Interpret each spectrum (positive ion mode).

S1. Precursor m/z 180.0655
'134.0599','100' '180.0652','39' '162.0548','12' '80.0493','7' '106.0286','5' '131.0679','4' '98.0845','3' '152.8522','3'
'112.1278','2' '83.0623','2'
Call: [M+H]+ of C9H9NO3, probably O=C(O)CCC(=O)c1cccnc1. RT 58 s.
Structure candidates for C9H9NO3 [M+H]+, most likely first: O=C(O)CCC(=O)c1cccnc1, p=0.76; other, p=0.24
Peak formulas, by exact mass: m/z 180.0652 C9H10NO3+ (precursor); m/z 162.0548 C9H8NO2+ (H2O lost); m/z 134.0599 C8H8NO+ (CH2O2 lost); m/z 106.0286 C6H4NO+ from *C(=O)c1cccnc1; m/z 80.0493 C5H6N+ from *c1cccnc1

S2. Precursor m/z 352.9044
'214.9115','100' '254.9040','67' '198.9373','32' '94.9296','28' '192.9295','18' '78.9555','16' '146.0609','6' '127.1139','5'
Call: Reads as inorganic or metal-containing ion. RT 43 s.

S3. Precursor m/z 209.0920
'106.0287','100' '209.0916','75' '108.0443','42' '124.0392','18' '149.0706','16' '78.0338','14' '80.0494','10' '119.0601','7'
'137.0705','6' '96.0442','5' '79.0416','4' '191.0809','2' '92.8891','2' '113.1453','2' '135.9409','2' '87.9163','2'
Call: [M+H]+ of C10H12N2O3, probably 3-[methyl(pyridine-3-carbonyl)amino]propanoic acid, CN(CCC(=O)O)C(=O)c1cccnc1. Class: Pyridines and derivatives. RT 88 s.
Structure candidates for C10H12N2O3 [M+H]+, most likely first: 3-[methyl(pyridine-3-carbonyl)amino]propanoic acid, CN(CCC(=O)O)C(=O)c1cccnc1, p=0.73; other, p=0.27
Peak formulas, by exact mass: m/z 209.0916 C10H13N2O3+ (precursor); m/z 149.0706 C8H9N2O+ from *CN(C)C(=O)c1cccnc1; m/z 137.0705 C7H9N2O+ from *N(C)C(=O)c1cccnc1; m/z 124.0392 C6H6NO2+ (C4H7NO lost); m/z 119.0601 C7H7N2+ (C3H6O3 lost); m/z 108.0443 C6H6NO+ from *C(=O)c1cccnc1; m/z 106.0287 C6H4NO+ from *C(=O)c1cccnc1; m/z 96.0442 C5H6NO+; m/z 80.0494 C5H6N+ from *c1cccnc1; m/z 78.0338 C5H4N+ from *c1cccnc1

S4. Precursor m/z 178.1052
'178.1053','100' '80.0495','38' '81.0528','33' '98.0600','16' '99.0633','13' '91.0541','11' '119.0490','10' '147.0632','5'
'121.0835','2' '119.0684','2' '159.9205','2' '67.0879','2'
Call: [M+H]+ of C10H12N2O, probably cotinine, CN1C(=O)CCC1c1cccnc1. What was isolated is the M+1 isotope of that ion. RT 45 s.

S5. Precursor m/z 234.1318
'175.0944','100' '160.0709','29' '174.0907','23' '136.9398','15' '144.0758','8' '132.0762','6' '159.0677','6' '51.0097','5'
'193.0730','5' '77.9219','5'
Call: Ion formula C13H17N2O2+; adduct and structure open. What was isolated is the M+1 isotope of that ion. RT 73 s.

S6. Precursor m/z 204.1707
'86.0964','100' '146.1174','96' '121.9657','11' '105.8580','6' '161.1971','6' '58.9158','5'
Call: Tentative composition C9H22N3O2+. RT 136 s.
Peak formulas, by exact mass: m/z 146.1174 C7H16NO2+ (C2H6N2 lost); m/z 86.0964 C5H12N+

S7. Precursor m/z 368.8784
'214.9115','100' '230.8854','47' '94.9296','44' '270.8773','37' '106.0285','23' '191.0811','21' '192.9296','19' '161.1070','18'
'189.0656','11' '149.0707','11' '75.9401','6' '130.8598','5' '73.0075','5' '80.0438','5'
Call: Reads as inorganic or metal-containing ion. RT 43 s.

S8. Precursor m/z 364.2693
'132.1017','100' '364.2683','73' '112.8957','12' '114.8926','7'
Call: Formula candidates: C18H38NO6+ 0.39. Fragments with one fitting formula: 132.1017 C6H14NO2+. RT 106 s.

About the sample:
Instrument: Thermo Fusion
Run type: standard
Material: metabolite standards
Method: positive ion mode
Title: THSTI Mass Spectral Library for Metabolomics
